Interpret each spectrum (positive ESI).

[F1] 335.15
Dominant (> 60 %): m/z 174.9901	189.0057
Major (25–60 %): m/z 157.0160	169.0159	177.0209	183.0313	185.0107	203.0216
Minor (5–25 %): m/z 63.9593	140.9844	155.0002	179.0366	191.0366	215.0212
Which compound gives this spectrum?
Likely nickel adduct ion: NiC16H27N3O+. (p = 0.84). Observed at 6.6 min.

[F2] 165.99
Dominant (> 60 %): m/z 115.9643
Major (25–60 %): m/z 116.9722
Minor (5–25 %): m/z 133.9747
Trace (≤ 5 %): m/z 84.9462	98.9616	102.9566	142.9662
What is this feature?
Likely inorganic or metal-containing ion. (p = 0.80). Observed at 6.6 min.

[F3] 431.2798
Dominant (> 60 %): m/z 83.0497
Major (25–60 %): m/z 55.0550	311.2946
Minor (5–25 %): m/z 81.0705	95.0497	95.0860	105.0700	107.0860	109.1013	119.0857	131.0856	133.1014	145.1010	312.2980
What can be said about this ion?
Fragments with one fitting formula: 145.1010 C11H13+, 133.1014 C10H13+, 131.0856 C10H11+, 119.0857 C9H11+, 109.1013 C8H13+, 107.0860 C8H11+, 105.0700 C8H9+, 95.0860 C7H11+, 95.0497 C6H7O+, 83.0497 C5H7O+, 81.0705 C6H9+, 55.0550 C4H7+. No confident formula. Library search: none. Observed at 6.6 min.

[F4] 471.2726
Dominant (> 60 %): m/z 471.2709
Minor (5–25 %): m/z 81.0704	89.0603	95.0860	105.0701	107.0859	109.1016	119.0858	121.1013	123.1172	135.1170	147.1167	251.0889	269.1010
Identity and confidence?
Fragments with one fitting formula: 147.1167 C11H15+, 135.1170 C10H15+, 123.1172 C9H15+, 119.0858 C9H11+, 109.1016 C8H13+, 107.0859 C8H11+, 105.0701 C8H9+, 95.0860 C7H11+, 89.0603 C4H9O2+, 81.0704 C6H9+. Commonly read as 89.0603 (polyethylene glycol unit), though other structures fit. No confident formula. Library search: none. Observed at 6.6 min.

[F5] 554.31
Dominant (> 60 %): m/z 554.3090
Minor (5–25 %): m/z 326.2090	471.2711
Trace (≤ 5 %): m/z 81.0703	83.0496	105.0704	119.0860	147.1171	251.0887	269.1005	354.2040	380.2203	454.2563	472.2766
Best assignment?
Fragments with one fitting formula: 147.1171 C11H15+, 119.0860 C9H11+, 105.0704 C8H9+, 83.0496 C5H7O+, 81.0703 C6H9+. No confident formula. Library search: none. Observed at 6.6 min.

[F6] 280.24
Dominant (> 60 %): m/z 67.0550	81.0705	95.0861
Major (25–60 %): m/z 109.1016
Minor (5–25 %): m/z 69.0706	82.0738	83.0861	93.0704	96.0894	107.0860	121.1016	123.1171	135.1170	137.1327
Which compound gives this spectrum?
Fragments with one fitting formula: 137.1327 C10H17+, 135.1170 C10H15+, 123.1171 C9H15+, 109.1016 C8H13+, 107.0860 C8H11+, 95.0861 C7H11+, 93.0704 C7H9+, 83.0861 C6H11+, 81.0705 C6H9+, 69.0706 C5H9+, 67.0550 C5H7+. No confident formula. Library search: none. Observed at 6.6 min.

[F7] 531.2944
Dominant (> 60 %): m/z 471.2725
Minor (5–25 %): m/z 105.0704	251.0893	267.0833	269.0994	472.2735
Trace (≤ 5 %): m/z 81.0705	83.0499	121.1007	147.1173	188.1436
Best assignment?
Fragments with one fitting formula: 105.0704 C8H9+. No confident formula. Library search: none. Observed at 6.6 min.

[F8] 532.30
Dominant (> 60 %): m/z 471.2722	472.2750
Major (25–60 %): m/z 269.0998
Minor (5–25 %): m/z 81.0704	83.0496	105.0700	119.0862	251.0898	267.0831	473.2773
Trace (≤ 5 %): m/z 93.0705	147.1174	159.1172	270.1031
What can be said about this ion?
Fragments with one fitting formula: 119.0862 C9H11+, 105.0700 C8H9+, 83.0496 C5H7O+, 81.0704 C6H9+. No confident formula. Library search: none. Observed at 6.7 min.

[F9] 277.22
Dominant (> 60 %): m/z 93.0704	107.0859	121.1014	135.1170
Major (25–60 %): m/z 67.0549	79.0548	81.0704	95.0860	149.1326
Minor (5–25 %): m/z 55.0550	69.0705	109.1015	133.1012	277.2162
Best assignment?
Fragments with one fitting formula: 69.0705 C5H9+, 67.0549 C5H7+, 55.0550 C4H7+. No confident formula. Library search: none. Observed at 6.7 min.

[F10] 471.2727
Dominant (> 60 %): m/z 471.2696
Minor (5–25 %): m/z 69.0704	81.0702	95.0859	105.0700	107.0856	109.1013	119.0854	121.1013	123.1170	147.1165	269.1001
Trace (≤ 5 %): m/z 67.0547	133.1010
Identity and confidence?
Fragments with one fitting formula: 147.1165 C11H15+, 133.1010 C10H13+, 123.1170 C9H15+, 119.0854 C9H11+, 109.1013 C8H13+, 107.0856 C8H11+, 105.0700 C8H9+, 95.0859 C7H11+, 81.0702 C6H9+, 69.0704 C5H9+, 67.0547 C5H7+. No confident formula. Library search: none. Observed at 6.7 min.

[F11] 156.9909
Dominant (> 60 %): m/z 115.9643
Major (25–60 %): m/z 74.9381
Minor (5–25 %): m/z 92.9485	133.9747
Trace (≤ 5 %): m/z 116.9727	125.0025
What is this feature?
Likely inorganic or metal-containing ion. (p = 0.80). Observed at 6.7 min.

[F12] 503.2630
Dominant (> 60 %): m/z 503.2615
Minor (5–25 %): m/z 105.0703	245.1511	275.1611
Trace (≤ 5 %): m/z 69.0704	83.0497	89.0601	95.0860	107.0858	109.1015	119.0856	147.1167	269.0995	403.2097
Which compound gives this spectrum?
Fragments with one fitting formula: 147.1167 C11H15+, 119.0856 C9H11+, 109.1015 C8H13+, 107.0858 C8H11+, 105.0703 C8H9+, 95.0860 C7H11+, 89.0601 C4H9O2+, 83.0497 C5H7O+, 69.0704 C5H9+. Commonly read as 89.0601 (polyethylene glycol unit), though other structures fit. No confident formula. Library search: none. Observed at 6.7 min.

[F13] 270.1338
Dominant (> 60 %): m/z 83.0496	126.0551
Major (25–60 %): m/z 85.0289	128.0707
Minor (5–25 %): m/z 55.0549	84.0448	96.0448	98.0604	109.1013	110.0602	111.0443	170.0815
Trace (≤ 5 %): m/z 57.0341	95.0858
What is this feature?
Fragments with one fitting formula: 170.0815 C8H12NO3+, 128.0707 C6H10NO2+, 126.0551 C6H8NO2+, 111.0443 C6H7O2+, 110.0602 C6H8NO+, 109.1013 C8H13+, 98.0604 C5H8NO+, 96.0448 C5H6NO+, 85.0289 C4H5O2+, 84.0448 C4H6NO+, 83.0496 C5H7O+, 55.0549 C4H7+. Commonly read as 84.0448 (glutamate or glutamine fragment), though other structures fit. No confident formula. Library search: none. Observed at 6.7 min.

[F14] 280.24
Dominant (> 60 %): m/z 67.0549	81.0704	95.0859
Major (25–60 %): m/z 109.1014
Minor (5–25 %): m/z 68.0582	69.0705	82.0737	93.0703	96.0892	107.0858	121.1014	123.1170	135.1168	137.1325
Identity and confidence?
Fragments with one fitting formula: 137.1325 C10H17+, 135.1168 C10H15+, 123.1170 C9H15+, 109.1014 C8H13+, 107.0858 C8H11+, 95.0859 C7H11+, 93.0703 C7H9+, 81.0704 C6H9+, 69.0705 C5H9+, 67.0549 C5H7+. No confident formula. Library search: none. Observed at 6.7 min.

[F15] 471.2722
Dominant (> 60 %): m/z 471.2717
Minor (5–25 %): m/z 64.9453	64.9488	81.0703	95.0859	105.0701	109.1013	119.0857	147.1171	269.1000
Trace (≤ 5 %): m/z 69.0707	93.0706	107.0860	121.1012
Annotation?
Fragments with one fitting formula: 147.1171 C11H15+, 119.0857 C9H11+, 109.1013 C8H13+, 107.0860 C8H11+, 105.0701 C8H9+, 95.0859 C7H11+, 93.0706 C7H9+, 81.0703 C6H9+. No confident formula. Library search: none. Observed at 6.7 min.

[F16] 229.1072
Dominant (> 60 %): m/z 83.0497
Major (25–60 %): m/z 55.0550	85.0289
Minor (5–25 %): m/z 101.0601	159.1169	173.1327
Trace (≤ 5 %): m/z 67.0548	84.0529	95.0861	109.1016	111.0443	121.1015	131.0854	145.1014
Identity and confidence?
Fragments with one fitting formula: 159.1169 C12H15+, 101.0601 C5H9O2+, 85.0289 C4H5O2+, 83.0497 C5H7O+, 55.0550 C4H7+. No confident formula. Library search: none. Observed at 6.7 min.

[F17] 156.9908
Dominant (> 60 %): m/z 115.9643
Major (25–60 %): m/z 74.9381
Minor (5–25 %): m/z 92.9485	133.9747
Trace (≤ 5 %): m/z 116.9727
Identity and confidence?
Likely inorganic or metal-containing ion. (p = 0.80). Observed at 6.7 min.

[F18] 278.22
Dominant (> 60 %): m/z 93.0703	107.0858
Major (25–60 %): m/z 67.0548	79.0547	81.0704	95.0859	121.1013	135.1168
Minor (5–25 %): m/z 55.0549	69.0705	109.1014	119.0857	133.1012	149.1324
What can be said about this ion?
Tentatively the lipid FA 18:3;O (C18H30O3, [M+H-H2O]+). What was isolated is the M+1 isotope of that ion. (p = 0.57). Observed at 6.7 min.

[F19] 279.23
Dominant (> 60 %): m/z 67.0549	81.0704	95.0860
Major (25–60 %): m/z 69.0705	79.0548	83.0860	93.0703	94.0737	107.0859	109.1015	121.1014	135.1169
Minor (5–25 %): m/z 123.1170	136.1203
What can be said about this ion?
Fragments with one fitting formula: 135.1169 C10H15+, 123.1170 C9H15+, 83.0860 C6H11+, 79.0548 C6H7+, 69.0705 C5H9+, 67.0549 C5H7+. No confident formula. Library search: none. Observed at 6.8 min.

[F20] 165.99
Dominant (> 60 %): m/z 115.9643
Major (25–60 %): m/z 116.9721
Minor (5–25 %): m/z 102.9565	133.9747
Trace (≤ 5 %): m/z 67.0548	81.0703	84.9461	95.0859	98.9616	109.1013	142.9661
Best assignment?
Likely inorganic or metal-containing ion. (p = 0.80). Observed at 6.8 min.

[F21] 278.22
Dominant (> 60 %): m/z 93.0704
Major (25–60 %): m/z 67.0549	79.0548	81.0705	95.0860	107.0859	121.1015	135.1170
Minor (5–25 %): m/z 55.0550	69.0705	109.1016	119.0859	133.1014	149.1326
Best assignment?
Tentatively the lipid FA 18:3;O (C18H30O3, [M+H-H2O]+). What was isolated is the M+1 isotope of that ion. (p = 0.60). Observed at 6.8 min.

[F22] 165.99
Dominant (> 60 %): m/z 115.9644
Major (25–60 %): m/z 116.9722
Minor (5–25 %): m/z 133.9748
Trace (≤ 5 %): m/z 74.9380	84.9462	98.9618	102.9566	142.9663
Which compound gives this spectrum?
Likely inorganic or metal-containing ion. (p = 0.80). Observed at 6.8 min.

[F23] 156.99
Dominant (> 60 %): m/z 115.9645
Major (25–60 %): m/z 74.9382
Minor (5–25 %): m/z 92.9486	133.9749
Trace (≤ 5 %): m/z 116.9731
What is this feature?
Likely inorganic or metal-containing ion. (p = 0.80). Observed at 6.8 min.

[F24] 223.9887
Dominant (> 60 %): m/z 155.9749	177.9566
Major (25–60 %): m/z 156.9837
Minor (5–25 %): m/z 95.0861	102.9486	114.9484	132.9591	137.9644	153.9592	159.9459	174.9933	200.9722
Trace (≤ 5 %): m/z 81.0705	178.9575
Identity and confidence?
Likely inorganic or metal-containing ion. (p = 0.80). Observed at 6.8 min.

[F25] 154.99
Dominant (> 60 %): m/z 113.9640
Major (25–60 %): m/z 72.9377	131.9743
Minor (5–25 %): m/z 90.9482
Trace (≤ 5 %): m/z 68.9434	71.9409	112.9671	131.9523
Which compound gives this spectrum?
Likely inorganic or metal-containing ion. (p = 0.80). Observed at 6.9 min.

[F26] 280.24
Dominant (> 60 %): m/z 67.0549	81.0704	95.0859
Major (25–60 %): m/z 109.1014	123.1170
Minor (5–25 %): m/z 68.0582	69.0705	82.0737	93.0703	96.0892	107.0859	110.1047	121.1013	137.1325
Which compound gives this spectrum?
Fragments with one fitting formula: 137.1325 C10H17+, 123.1170 C9H15+, 109.1014 C8H13+, 107.0859 C8H11+, 95.0859 C7H11+, 93.0703 C7H9+, 81.0704 C6H9+, 69.0705 C5H9+, 67.0549 C5H7+. No confident formula. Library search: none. Observed at 6.9 min.

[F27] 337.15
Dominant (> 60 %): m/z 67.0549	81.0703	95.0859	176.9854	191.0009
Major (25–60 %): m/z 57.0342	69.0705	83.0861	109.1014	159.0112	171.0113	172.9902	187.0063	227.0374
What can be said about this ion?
Fragments with one fitting formula: 109.1014 C8H13+, 95.0859 C7H11+, 83.0861 C6H11+, 81.0703 C6H9+, 69.0705 C5H9+, 67.0549 C5H7+, 57.0342 C3H5O+. No confident formula. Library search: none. Observed at 6.9 min.

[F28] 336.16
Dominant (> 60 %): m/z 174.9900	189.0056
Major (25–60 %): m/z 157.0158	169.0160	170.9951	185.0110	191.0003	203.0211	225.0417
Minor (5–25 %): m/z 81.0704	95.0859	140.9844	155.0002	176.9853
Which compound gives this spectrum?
Likely metal adduct ion. (p = 0.64). Observed at 6.9 min.

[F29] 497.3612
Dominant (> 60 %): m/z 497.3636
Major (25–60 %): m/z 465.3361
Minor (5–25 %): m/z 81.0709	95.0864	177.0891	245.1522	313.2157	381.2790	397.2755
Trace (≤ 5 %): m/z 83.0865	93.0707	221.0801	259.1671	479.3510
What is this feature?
Fragments with one fitting formula: 95.0864 C7H11+, 93.0707 C7H9+. No confident formula. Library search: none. Observed at 6.9 min.

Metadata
Organism or sample type: Euphorbiaceae
Instrument: Q-Exactive Plus
Preparation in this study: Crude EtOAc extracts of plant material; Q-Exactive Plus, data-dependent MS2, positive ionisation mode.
Extract: ethyl acetate
Setting: New Caledonia
Method: Q-Exactive Plus, ddMS2, positive mode
Material: plant crude extract
Data set: New Caledonian Euphorbiaceae part1
Keywords: euphorbiaceae, new-caledonia
MassIVE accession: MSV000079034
